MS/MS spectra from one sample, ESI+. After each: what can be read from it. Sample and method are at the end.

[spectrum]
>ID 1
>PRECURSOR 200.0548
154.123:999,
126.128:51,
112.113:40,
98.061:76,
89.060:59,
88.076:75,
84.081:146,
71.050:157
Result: Small ions: 98.061 C5H8NO+, 89.060 C4H9O2+, 88.076 C4H10NO+, 71.050 C4H7O+. Retention 11.5 min.

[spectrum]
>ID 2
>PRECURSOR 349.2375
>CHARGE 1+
331.192:400,
313.217:637 (C21H29O2+ loss of 2 H2O),
295.204:797,
285.186:427 (C19H25O2+ loss of C2H8O2),
277.220:530,
271.207:892 (C19H27O+ loss of C2H6O3),
255.175:459 (C18H23O+ loss of C3H10O3),
253.196:738 (C19H25+ loss of C2H8O4),
237.164:347 (C18H21+),
213.164:350 (C16H21+),
171.117:389 (C13H15+),
147.117:420 (C11H15+),
145.102:351 (C11H13+),
135.117:434 (C10H15+),
121.102:594 (C9H13+),
113.097:389 (C7H13O+),
109.102:482 (C8H13+),
107.086:371 (C8H11+),
95.086:999 (C7H11+),
93.071:416 (C7H9+),
85.066:596 (C5H9O+),
81.071:609 (C6H9+)
Result: Likely formula C21H32O4 ([M+H]+, ion C21H33O4+). Confidence 0.85. Retention 11.8 min.
Possible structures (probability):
  CC(=O)C1(O)CCC2C3CCC4CC(O)CCC4(C)C3C(=O)CC21C as [M+H]+ (40%)
  CC(=O)OC1(O)CCC2(C)C(CCC3C4CCC(=O)C4(C)CCC32)C1 as [M+H]+ (6%)
  5beta-dihydrocorticosterone, CC12CC(O)C3C(CCC4CC(=O)CCC43C)C1CCC2C(=O)CO as [M+H]+ (5%)
  CC(=O)OC1CCC2C3CC(O)C4CC(=O)CCC4(C)C3CCC12C as [M+H]+ (4%)
  Cortolone, CC12CCC(O)CC1CCC1C2C(=O)CC2(C)C1CCC2(O)C(O)CO as [M+H-H2O]+ (3%)
  not listed (42%)

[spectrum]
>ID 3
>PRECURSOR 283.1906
265.181:350 (C16H25O3+ loss of H2O),
247.170:880 (C16H23O2+ loss of 2 H2O),
237.144:999,
236.140:324,
229.159:407 (C16H21O+ loss of 3 H2O),
219.138:276 (C14H19O2+ loss of C2H8O2),
201.165:491 (C15H21+ loss of CH6O4),
163.112:365 (C11H15O+),
152.054:352,
151.050:460,
149.097:541 (C10H13O+),
145.102:373 (C11H13+),
139.076:443 (C8H11O2+),
137.096:342 (C9H13O+),
135.081:279 (C9H11O+),
123.081:460 (C8H11O+),
121.102:377 (C9H13+),
109.102:431 (C8H13+),
107.086:278 (C8H11+),
95.086:531 (C7H11+),
89.060:540,
81.071:484 (C6H9+)
Result: Likely formula C16H26O4 ([M+H]+, ion C16H27O4+). Confidence 0.93. Retention 11.6 min.

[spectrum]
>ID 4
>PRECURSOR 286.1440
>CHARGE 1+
138.092:272 (C8H12NO+),
121.065:999 (C8H9O+),
107.050:217 (C7H7O+)
Result: Tentatively 3-(4-hydroxyphenyl)-N-[2-(4-hydroxyphenyl)ethyl]propanamide, O=C(CCc1ccc(O)cc1)NCCc1ccc(O)cc1 or a related isomer (C17H19NO3, [M+H]+). Likely class: Phenols. Confidence 0.52. Retention 11.4 min.
Possible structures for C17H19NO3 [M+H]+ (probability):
  3-(4-hydroxyphenyl)-N-[2-(4-hydroxyphenyl)ethyl]propanamide, O=C(CCc1ccc(O)cc1)NCCc1ccc(O)cc1 (42%)
  not listed (58%)

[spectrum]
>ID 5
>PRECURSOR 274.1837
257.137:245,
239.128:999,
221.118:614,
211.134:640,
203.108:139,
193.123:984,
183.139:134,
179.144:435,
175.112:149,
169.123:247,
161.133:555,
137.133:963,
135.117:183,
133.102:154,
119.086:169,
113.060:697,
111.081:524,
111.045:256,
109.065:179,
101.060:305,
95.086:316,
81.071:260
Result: Small ions: 137.133 C10H17+, 113.060 C6H9O2+, 111.081 C7H11O+, 101.060 C5H9O2+, 95.086 C7H11+, 81.071 C6H9+. Retention 11.3 min.

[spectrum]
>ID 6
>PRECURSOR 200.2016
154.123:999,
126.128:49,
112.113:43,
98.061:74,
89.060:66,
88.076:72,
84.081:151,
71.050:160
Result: Ion formula probably C12H26NO+. The call may need more than this one scan. Some main peaks are unassigned, so the spectrum may be mixed. Retention 11.6 min.

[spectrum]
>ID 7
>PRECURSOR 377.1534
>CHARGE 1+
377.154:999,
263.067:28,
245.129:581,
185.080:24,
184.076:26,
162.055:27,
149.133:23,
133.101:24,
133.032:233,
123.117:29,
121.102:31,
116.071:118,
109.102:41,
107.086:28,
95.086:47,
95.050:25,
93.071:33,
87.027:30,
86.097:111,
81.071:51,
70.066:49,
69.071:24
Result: Tentative formulas, best first: C19H25N2O4S+ 0.60. If right, neutral C19H24N2O4S, [M+H]+. Under C19H25N2O4S+: assigned ions: 245.129 C14H17N2O2+, 184.076 C12H10NO+, 162.055 C9H8NO2+, 149.133 C11H17+, 133.101 C10H13+, 133.032 C5H9O2S+, 123.117 C9H15+, 121.102 C9H13+, 116.071 C5H10NO2+, 109.102 C8H13+, 107.086 C8H11+, 95.086 C7H11+, 95.050 C6H7O+, 93.071 C7H9+, 87.027 C4H7S+, 86.097 C5H12N+, 81.071 C6H9+, 70.066 C4H8N+, 69.071 C5H9+. Retention 11.7 min.

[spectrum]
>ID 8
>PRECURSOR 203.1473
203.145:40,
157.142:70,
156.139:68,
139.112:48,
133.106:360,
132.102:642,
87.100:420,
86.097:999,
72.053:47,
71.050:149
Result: Likely formula C10H19NO3 ([M+H]+, ion C10H20NO3+). Likely class: Carboxylic acids and derivatives. The selected precursor is its M+1 isotope peak. Confidence 0.92. Retention 11.8 min.

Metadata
Source: Mus musculus
Acquired on: Q-Exactive
Study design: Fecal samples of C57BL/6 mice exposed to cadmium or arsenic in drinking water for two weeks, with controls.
Method: nanoLC Q-Exactive positive DDA
Material: feces
Time: 2 weeks exposure
Medium: drinking water
Strain: C57BL/6
Study: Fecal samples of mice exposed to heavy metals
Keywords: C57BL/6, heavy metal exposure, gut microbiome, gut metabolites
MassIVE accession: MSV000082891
